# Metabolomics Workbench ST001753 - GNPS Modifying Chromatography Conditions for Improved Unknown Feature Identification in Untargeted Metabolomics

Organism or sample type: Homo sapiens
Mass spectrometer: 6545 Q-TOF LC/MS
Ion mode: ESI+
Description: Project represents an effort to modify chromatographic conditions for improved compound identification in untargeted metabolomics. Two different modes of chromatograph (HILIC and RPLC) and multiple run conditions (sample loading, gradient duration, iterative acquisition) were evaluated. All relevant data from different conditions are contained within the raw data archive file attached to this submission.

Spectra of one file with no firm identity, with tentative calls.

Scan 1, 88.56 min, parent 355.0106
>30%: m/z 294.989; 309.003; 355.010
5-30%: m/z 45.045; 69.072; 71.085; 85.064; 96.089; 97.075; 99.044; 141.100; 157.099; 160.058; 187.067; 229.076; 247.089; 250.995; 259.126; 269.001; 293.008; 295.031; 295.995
Losses from the precursor: C2H4O2 to 294.989. By mass alone: 99.044 C5H7O2+, 71.085 C5H11+. Formula: undetermined. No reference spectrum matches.

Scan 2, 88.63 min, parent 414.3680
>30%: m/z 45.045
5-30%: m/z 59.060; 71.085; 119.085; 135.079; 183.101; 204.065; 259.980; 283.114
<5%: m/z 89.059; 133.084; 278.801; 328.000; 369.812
By mass alone: 119.085 C9H11+, 71.085 C5H11+, 59.060 C2H7N2+. Formula candidates: C23H48N3O3+ 0.49. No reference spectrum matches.

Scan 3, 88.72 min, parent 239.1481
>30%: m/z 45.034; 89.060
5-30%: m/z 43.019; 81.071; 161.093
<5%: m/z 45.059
Tentatively pentaethylene glycol, OCCOCCOCCOCCOCCO (C10H22O6, [M+H]+). Class: Organooxygen compounds.
Peak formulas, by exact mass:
- 89.060 = C4H9O2+
- 45.034 = C2H5O+
- 43.019 = C2H3O+
Candidates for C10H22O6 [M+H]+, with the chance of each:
- pentaethylene glycol, OCCOCCOCCOCCOCCO (0.64)
- something else (0.36)

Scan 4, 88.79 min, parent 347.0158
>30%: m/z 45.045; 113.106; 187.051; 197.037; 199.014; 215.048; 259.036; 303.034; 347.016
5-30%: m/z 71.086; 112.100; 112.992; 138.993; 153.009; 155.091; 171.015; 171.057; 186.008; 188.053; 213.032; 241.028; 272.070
By mass alone: 113.106 C6H13N2+, 71.086 C5H11+. Formula: undetermined. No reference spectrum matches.

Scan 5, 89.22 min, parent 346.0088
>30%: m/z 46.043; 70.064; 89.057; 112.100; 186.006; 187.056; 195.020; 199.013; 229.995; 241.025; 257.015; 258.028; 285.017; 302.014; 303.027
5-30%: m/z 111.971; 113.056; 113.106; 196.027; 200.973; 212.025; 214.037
By mass alone: 113.106 C6H13N2+, 70.064 C4H8N+. Formula: undetermined. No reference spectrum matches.

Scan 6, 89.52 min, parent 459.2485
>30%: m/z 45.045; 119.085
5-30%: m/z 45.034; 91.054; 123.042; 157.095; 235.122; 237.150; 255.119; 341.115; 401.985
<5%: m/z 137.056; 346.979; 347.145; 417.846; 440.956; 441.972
By mass alone: 119.085 C9H11+, 91.054 C7H7+, 45.034 C2H5O+. Formula: undetermined. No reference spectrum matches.

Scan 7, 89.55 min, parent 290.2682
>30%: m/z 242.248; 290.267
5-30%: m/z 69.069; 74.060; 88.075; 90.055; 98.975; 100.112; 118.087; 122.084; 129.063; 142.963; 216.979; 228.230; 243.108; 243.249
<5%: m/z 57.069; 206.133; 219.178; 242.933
Likely formula C16H35NO3 ([M+H]+, ion C16H36NO3+).
Peak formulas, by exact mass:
- 290.267 = precursor
- 242.248 = C15H32NO+ (loss of CH4O2)
- 100.112 = C6H14N+
- 90.055 = C3H8NO2+
- 88.075 = C4H10NO+
- 74.060 = C3H8NO+
- 69.069 = C5H9+
- 57.069 = C4H9+

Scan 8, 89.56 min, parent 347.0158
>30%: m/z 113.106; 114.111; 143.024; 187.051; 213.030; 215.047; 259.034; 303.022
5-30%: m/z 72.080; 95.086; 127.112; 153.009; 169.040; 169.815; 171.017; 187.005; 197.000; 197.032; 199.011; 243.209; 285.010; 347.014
By mass alone: 127.112 C8H15O+, 113.106 C6H13N2+, 95.086 C7H11+, 72.080 C4H10N+. Formula: undetermined. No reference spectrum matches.

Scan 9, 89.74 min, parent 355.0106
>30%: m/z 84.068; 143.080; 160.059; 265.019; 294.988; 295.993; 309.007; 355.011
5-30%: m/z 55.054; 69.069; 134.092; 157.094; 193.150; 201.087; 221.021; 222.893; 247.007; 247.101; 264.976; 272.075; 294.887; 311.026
Tentative composition C15H10ClF2N2O2S+.
Peak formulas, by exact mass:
- 355.011 = precursor
- 309.007 = C14H8ClF2N2S+ (loss of CH2O2)
- 294.988 = C13H6ClF2N2S+ (loss of C2H4O2)
- 272.075 = C15H10F2N2O+•
- 265.019 = C12H10ClN2OS+ (loss of C3F2O)
- 221.021 = C12H7F2S+
- 55.054 = C4H7+

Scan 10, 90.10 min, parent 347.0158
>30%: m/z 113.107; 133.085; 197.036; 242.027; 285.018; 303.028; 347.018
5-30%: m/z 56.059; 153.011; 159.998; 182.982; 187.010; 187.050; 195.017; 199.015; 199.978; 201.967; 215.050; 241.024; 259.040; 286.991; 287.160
Losses from the precursor: CO2 to 303.028. By mass alone: 113.107 C6H13N2+. Formula: undetermined. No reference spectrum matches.

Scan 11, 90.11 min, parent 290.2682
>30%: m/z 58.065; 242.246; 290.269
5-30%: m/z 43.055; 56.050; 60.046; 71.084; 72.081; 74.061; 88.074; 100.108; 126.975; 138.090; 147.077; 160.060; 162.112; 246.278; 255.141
Tentatively N,N-bis(2-hydroxyethyl)dodecan-1-amine oxide, CCCCCCCCCCCC[N+]([O-])(CCO)CCO or a related isomer (C16H35NO3, [M+H]+). Class: Organonitrogen compounds.
Peak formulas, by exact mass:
- 290.269 = precursor
- 242.246 = C15H32NO+ (loss of CH4O2)
- 162.112 = C7H16NO3+
- 74.061 = C3H8NO+
- 72.081 = C4H10N+
- 71.084 = C5H11+
- 58.065 = C3H8N+
- 56.050 = C3H6N+
- 43.055 = C3H7+
Candidates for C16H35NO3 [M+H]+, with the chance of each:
- N,N-bis(2-hydroxyethyl)dodecan-1-amine oxide, CCCCCCCCCCCC[N+]([O-])(CCO)CCO (0.62)
- something else (0.38)

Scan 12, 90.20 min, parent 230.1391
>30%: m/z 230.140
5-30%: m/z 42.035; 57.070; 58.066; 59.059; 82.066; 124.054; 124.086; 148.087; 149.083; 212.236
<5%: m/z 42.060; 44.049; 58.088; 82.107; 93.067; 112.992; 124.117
Tentative composition C12H16N5+.
Peak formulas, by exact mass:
- 230.140 = precursor
- 149.083 = C7H9N4+ (loss of C5H7N)
- 148.087 = C8H10N3+ (loss of C4H6N2)
- 124.086 = C6H10N3+
- 82.066 = C5H8N+
- 57.070 = C4H9+
- 44.049 = C2H6N+
- 42.035 = C2H4N+

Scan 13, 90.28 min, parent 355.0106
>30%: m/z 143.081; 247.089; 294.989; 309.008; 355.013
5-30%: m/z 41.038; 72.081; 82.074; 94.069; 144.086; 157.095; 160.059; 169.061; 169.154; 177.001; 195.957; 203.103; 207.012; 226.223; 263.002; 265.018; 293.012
Losses from the precursor: C2H4O2 to 294.989. By mass alone: 72.081 C4H10N+, 41.038 C3H5+. Formula: undetermined. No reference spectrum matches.

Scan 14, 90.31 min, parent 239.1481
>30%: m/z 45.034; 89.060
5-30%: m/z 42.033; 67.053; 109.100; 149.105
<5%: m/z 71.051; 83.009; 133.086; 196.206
Tentatively pentaethylene glycol, OCCOCCOCCOCCOCCO (C10H22O6, [M+H]+). Class: Organooxygen compounds.
Peak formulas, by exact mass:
- 109.100 = C8H13+
- 89.060 = C4H9O2+
- 67.053 = C5H7+
- 45.034 = C2H5O+
Candidates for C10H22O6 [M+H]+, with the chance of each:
- pentaethylene glycol, OCCOCCOCCOCCOCCO (0.64)
- something else (0.36)

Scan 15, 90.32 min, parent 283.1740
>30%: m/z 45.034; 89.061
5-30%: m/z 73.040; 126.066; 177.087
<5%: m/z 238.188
Tentatively Hexaethylene glycol, OCCOCCOCCOCCOCCOCCO (C12H26O7, [M+H]+). This spectrum alone may not be enough to confirm it.
Peak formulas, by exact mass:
- 45.034 = C2H5O+
Candidates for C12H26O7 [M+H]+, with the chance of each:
- Hexaethylene glycol, OCCOCCOCCOCCOCCOCCO (0.59)
- something else (0.41)

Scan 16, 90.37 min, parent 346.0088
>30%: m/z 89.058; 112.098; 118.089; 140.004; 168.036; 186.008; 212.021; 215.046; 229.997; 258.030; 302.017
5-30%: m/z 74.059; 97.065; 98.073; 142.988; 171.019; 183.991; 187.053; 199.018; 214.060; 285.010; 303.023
By mass alone: 97.065 C6H9O+, 74.059 C3H8NO+. Formula: undetermined. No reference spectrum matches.

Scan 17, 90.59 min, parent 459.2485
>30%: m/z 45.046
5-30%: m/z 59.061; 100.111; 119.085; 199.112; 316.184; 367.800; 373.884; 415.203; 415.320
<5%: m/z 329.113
By mass alone: 119.085 C9H11+, 100.111 C6H14N+, 59.061 C2H7N2+. Formula candidates: C25H35N2O6+ 0.31. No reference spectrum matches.

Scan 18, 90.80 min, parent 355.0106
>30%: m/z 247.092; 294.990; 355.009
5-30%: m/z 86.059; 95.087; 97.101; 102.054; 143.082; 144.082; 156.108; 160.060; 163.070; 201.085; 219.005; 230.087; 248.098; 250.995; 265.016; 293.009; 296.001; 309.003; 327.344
Losses from the precursor: C2H4O2 to 294.990. By mass alone: 102.054 C4H8NO2+, 97.101 C7H13+, 86.059 C4H8NO+. Formula: undetermined. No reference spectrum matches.

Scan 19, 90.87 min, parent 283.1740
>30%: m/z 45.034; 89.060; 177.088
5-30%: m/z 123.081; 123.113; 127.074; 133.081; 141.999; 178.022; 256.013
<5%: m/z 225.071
By mass alone: 123.081 C8H11O+, 89.060 C4H9O2+, 45.034 C2H5O+. Formula: undetermined. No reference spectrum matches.

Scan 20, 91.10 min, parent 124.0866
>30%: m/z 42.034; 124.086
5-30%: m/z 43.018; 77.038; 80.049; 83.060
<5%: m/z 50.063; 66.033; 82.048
Likely formula C6H9N3 ([M+H]+, ion C6H10N3+).
Peak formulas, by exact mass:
- 124.086 = precursor
- 83.060 = C4H7N2+ (loss of C2H3N)
- 80.049 = C5H6N+ (loss of CH4N2)
- 66.033 = C4H4N+ (loss of C2H6N2)
- 42.034 = C2H4N+ (loss of C4H6N2)
Candidates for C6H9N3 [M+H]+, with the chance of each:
- 2,4,6-trimethyl-1,3,5-triazine, Cc1nc(C)nc(C)n1 (0.35)
- something else (0.65)

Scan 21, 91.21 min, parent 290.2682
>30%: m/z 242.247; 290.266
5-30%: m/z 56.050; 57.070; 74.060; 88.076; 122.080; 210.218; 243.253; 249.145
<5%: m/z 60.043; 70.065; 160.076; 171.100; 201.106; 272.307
Tentatively N,N-bis(2-hydroxyethyl)dodecan-1-amine oxide, CCCCCCCCCCCC[N+]([O-])(CCO)CCO or a related isomer (C16H35NO3, [M+H]+). Class: Organonitrogen compounds.
Peak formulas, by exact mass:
- 290.266 = precursor
- 242.247 = C15H32NO+ (loss of CH4O2)
- 122.080 = C4H12NO3+
- 88.076 = C4H10NO+
- 74.060 = C3H8NO+
- 60.043 = C2H6NO+
- 57.070 = C4H9+
- 56.050 = C3H6N+
Candidates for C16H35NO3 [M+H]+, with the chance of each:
- N,N-bis(2-hydroxyethyl)dodecan-1-amine oxide, CCCCCCCCCCCC[N+]([O-])(CCO)CCO (0.64)
- something else (0.36)

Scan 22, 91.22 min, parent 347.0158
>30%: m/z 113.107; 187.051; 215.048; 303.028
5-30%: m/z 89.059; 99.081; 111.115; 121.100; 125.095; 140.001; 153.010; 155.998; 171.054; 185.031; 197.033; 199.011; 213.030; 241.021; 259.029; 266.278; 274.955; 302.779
Losses from the precursor: CO2 to 303.028. By mass alone: 113.107 C6H13N2+, 99.081 C6H11O+, 89.059 C4H9O2+. Formula: undetermined. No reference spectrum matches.
